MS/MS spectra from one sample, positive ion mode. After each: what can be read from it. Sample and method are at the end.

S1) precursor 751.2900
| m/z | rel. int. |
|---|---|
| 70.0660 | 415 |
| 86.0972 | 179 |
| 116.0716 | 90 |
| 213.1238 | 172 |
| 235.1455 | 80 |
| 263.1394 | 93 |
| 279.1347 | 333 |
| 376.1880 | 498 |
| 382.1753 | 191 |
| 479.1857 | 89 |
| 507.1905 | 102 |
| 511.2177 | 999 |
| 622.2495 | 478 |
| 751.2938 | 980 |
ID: Precursor loses C5H7NO3 to 622.2495. Likely formula C34H44N6O12 ([M+Na]+, ion C34H44N6NaO12+). This ion alone may not settle the call. Retention 488 s.

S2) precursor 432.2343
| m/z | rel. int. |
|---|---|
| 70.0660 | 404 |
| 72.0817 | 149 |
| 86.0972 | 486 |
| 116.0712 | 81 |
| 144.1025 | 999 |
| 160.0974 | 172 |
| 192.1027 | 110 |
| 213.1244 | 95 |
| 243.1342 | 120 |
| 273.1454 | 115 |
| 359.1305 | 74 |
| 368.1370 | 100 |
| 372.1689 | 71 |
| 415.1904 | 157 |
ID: Small ions: 144.1025 C7H14NO2+, 86.0972 C5H12N+, 70.0660 C4H8N+. No confident formula. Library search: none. Retention 489 s.

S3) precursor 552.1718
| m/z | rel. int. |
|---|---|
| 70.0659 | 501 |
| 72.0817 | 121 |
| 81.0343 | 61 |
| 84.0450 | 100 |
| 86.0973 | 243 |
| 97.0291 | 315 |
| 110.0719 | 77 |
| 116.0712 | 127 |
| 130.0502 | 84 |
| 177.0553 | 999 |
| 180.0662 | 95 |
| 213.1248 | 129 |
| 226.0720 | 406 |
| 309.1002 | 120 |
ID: Ion formula probably C25H30NO13+. Retention 491 s.

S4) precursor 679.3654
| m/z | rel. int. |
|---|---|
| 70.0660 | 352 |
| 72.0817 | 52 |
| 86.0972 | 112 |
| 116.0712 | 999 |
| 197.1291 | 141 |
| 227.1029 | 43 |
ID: Ion formula probably C32H51N6O10+. Retention 490 s.

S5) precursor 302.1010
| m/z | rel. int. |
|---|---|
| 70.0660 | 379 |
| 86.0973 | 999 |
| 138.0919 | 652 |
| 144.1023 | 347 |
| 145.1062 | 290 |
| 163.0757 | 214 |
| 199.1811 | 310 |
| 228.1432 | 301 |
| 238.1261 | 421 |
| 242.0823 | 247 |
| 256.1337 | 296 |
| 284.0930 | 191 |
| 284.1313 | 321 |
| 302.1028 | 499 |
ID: Precursor loses H2O to 284.0930, C2H4O2 to 242.0823. Small ions: 138.0919 C8H12NO+, 86.0973 C5H12N+, 70.0660 C4H8N+. No confident formula. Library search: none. Retention 488 s.

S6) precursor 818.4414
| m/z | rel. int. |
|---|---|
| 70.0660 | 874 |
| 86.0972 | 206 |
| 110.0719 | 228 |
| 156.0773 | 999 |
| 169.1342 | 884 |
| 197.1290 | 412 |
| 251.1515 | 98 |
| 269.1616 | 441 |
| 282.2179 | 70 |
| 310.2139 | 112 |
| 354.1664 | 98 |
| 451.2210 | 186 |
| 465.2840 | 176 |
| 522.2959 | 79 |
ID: Small ions: 169.1342 C9H17N2O+, 156.0773 C6H10N3O2+, 70.0660 C4H8N+. No confident formula. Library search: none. Retention 489 s.

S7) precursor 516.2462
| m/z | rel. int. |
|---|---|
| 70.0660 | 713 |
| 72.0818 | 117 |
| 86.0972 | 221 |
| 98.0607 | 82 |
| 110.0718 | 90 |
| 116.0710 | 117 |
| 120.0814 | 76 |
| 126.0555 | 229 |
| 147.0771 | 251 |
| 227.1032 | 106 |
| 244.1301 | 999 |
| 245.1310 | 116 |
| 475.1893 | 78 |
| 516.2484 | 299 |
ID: Small ions: 147.0771 C5H11N2O3+, 126.0555 C6H8NO2+, 70.0660 C4H8N+. No confident formula. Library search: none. Retention 490 s.

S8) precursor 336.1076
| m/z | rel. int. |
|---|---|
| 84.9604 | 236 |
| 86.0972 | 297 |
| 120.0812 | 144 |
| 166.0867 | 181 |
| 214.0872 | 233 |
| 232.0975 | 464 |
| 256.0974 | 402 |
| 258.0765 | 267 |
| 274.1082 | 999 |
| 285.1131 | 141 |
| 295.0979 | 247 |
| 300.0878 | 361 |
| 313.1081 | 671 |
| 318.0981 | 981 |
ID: Precursor loses H2O to 318.0981, 2 H2O to 300.0878. Likely formula C16H17NO7 ([M+H]+, ion C16H18NO7+). Retention 490 s.

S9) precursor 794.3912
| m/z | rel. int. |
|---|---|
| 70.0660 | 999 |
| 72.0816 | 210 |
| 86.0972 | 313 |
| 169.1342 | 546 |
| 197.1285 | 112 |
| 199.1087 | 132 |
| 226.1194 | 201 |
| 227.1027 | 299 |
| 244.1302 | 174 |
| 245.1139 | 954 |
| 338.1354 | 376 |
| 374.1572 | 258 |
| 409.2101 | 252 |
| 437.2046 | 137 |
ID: Small ions: 169.1342 C9H17N2O+, 86.0972 C5H12N+, 70.0660 C4H8N+. No confident formula. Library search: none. Retention 488 s.

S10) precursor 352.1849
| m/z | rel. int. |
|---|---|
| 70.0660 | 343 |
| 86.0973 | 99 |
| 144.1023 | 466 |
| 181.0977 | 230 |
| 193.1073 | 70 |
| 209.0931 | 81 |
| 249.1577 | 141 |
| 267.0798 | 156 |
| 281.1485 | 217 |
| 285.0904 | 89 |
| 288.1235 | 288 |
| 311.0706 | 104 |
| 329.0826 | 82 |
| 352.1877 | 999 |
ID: Small ions: 144.1023 C7H14NO2+, 86.0973 C5H12N+, 70.0660 C4H8N+. No confident formula. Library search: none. Retention 490 s.

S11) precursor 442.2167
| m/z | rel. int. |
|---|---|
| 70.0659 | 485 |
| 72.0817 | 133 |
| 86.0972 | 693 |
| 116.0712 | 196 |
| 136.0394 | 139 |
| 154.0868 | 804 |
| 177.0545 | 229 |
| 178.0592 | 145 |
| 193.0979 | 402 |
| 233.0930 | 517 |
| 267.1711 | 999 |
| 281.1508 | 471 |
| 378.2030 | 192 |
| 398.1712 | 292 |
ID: Precursor loses CH2O2 + H2O to 378.2030. Ion formula probably C20H32N3O8+. Retention 490 s.

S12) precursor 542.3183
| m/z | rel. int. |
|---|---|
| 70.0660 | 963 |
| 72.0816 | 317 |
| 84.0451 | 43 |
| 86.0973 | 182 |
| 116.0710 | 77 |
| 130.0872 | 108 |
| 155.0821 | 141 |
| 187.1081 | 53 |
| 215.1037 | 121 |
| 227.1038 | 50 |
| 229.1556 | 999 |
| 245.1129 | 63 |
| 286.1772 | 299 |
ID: [M+H]+ of C25H43N5O8; a weak lead is CC(C)CC(N)C(=O)NC(CC(=O)O)C(=O)NC(C(=O)N1CCCC1C(=O)NC(C(=O)O)C(C)C)C(C)C or something close to it. Retention 489 s.

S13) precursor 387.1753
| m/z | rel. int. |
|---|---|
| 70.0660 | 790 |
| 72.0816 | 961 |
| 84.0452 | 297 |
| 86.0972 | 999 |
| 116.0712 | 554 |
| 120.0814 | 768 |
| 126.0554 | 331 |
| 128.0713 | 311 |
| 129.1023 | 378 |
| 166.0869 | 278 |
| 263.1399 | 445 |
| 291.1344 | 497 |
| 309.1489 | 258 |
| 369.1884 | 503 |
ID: Small ions: 86.0972 C5H12N+, 72.0816 C4H10N+, 70.0660 C4H8N+. Ranked ion formulas (unconfirmed): C17H27N2O8+ 0.23. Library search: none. Retention 488 s.

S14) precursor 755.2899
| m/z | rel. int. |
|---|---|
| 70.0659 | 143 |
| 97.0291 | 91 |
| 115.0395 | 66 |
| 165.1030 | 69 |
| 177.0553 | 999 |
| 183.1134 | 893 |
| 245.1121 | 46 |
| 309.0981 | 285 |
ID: Small ions: 165.1030 C9H13N2O+, 97.0291 C5H5O2+, 70.0659 C4H8N+. No confident formula. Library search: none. Retention 489 s.

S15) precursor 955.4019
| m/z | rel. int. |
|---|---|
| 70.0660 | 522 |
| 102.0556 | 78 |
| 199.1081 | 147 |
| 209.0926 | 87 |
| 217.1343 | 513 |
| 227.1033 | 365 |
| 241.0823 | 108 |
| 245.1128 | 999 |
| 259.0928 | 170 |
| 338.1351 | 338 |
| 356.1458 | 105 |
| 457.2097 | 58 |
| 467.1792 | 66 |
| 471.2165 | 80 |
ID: Small ions: 102.0556 C4H8NO2+, 70.0660 C4H8N+. No confident formula. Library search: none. Retention 489 s.

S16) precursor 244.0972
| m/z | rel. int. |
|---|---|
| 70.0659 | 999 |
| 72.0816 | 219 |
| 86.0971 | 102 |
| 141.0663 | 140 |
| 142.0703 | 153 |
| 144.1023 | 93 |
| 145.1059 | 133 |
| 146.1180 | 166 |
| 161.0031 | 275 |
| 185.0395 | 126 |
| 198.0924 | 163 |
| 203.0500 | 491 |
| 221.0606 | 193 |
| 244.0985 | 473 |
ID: Precursor loses CH2O2 to 198.0924. Small ions: 86.0971 C5H12N+, 72.0816 C4H10N+, 70.0659 C4H8N+. No confident formula. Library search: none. Retention 488 s.

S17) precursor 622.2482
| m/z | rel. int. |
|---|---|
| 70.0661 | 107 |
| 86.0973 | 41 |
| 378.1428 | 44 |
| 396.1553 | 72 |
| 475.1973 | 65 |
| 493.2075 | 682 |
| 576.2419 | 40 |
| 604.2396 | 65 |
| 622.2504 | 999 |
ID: Precursor loses C5H7NO3 to 493.2075. Ion formula probably C29H37N5NaO9+. This ion alone may not settle the call. Retention 487 s.

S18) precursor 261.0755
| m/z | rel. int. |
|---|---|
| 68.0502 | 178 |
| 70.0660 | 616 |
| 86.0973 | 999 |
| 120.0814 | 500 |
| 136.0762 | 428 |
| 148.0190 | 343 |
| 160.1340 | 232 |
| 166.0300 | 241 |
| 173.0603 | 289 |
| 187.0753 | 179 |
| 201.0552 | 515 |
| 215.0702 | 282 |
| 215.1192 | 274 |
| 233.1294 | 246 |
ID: Precursor loses CH2O2 to 215.0702, C2H4O2 to 201.0552, C2H2O3 to 187.0753. Small ions: 86.0973 C5H12N+, 70.0660 C4H8N+, 68.0502 C4H6N+. No confident formula. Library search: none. Retention 488 s.

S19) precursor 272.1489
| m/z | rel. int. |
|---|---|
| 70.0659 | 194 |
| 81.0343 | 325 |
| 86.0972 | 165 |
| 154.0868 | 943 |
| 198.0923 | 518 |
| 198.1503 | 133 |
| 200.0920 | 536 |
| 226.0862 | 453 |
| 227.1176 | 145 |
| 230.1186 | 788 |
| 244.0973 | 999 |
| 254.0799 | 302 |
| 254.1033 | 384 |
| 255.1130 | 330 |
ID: Precursor loses C2H2O3 to 198.1503. Small ions: 154.0868 C8H12NO2+, 81.0343 C5H5O+, 70.0659 C4H8N+. No confident formula. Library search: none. Retention 488 s.

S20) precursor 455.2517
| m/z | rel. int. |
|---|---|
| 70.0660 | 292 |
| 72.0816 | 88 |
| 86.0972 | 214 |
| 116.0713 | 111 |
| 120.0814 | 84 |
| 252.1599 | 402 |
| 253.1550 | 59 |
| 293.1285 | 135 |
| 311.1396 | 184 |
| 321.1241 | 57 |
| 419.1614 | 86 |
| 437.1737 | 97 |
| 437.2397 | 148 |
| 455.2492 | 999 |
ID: Small ions: 116.0713 C5H10NO2+, 86.0972 C5H12N+, 70.0660 C4H8N+. No confident formula. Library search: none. Retention 489 s.

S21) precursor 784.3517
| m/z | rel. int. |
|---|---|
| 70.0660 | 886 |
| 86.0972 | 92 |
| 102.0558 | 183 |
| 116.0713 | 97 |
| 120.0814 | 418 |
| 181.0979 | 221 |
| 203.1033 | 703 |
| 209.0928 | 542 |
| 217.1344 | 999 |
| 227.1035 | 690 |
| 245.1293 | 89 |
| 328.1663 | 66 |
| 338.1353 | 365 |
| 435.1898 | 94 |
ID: Small ions: 120.0814 C8H10N+, 102.0558 C4H8NO2+, 70.0660 C4H8N+. No confident formula. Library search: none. Retention 489 s.

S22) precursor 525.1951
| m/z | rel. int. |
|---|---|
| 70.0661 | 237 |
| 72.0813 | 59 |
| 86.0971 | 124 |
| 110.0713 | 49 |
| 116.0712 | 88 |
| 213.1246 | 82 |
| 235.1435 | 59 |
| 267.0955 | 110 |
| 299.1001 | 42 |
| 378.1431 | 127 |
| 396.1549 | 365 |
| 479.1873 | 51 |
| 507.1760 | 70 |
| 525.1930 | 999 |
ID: Precursor loses C5H7NO3 to 396.1549. Small ions: 116.0712 C5H10NO2+, 86.0971 C5H12N+, 72.0813 C4H10N+. No confident formula. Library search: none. Retention 487 s.

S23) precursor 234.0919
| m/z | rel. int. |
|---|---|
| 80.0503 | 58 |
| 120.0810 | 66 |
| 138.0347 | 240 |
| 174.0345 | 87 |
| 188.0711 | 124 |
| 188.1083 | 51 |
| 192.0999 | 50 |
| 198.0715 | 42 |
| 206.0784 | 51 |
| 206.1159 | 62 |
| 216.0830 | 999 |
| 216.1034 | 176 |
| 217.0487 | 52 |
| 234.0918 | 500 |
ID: Precursor loses H2O to 216.0830. Small ions: 80.0503 C5H6N+. No confident formula. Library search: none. Retention 489 s.

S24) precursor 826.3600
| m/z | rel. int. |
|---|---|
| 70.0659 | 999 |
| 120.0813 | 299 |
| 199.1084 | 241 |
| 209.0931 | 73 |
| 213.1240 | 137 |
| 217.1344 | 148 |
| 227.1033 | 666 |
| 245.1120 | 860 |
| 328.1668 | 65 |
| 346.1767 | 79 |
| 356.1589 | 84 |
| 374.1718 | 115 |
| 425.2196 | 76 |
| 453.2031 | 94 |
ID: Small ions: 120.0813 C8H10N+, 70.0659 C4H8N+. No confident formula. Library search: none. Retention 488 s.

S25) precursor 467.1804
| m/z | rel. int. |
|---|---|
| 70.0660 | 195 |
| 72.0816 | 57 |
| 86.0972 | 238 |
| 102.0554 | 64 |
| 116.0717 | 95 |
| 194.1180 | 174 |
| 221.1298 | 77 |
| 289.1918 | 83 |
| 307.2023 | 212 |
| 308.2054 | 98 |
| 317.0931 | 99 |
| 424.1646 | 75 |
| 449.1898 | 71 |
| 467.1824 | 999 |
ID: Small ions: 102.0554 C4H8NO2+, 86.0972 C5H12N+, 70.0660 C4H8N+. No confident formula. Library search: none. Retention 490 s.

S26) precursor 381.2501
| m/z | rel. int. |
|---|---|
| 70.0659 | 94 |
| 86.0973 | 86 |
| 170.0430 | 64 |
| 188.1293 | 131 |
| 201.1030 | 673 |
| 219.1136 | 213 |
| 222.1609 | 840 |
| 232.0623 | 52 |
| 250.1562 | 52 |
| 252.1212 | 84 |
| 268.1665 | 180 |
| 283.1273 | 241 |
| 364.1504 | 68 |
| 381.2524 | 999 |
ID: Small ions: 86.0973 C5H12N+, 70.0659 C4H8N+. No confident formula. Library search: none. Retention 487 s.

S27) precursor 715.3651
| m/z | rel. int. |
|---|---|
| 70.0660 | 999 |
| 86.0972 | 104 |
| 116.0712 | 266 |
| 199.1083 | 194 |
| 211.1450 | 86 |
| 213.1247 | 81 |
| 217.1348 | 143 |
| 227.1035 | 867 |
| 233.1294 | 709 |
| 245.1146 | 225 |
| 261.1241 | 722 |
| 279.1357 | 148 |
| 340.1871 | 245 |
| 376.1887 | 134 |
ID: [M+H]+ of C35H50N6O10; a weak lead is CC(C)CC(NC(=O)C1CCCN1C(=O)C(Cc1ccc(O)cc1)NC(=O)C1CCCN1C(=O)C(N)CCC(=O)O)C(=O)N1CCCC1C(=O)O or something close to it. Retention 490 s.

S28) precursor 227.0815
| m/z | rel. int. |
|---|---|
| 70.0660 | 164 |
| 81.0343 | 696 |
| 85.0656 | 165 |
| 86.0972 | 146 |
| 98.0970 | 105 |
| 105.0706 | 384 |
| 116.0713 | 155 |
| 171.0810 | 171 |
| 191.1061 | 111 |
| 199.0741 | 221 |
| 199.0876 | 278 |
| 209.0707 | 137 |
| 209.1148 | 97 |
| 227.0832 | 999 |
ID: Precursor loses CO to 199.0876. Ion formula probably C13H11N2O2+. A better scan would help confirm this. Retention 489 s.

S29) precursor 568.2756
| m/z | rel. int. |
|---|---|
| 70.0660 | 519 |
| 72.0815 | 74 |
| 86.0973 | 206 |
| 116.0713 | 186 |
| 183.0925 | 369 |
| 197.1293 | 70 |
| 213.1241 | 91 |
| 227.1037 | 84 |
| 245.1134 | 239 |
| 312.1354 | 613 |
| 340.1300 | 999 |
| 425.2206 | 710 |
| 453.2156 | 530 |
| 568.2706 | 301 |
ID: Assigned ions: 425.2206 C23H29N4O4+, 340.1300 C18H18N3O4+. Likely formula C29H37N5O7 ([M+H]+, ion C29H38N5O7+). Retention 490 s.

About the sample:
Source given for the study: cereal vinegar sediment (food)
Mass spectrometer: Q Exactive HF-X
Run details: extract: 80% methanol; method: positive mode, HSS T3, Q Exactive HF-X; material: cereal vinegar sediment
Study: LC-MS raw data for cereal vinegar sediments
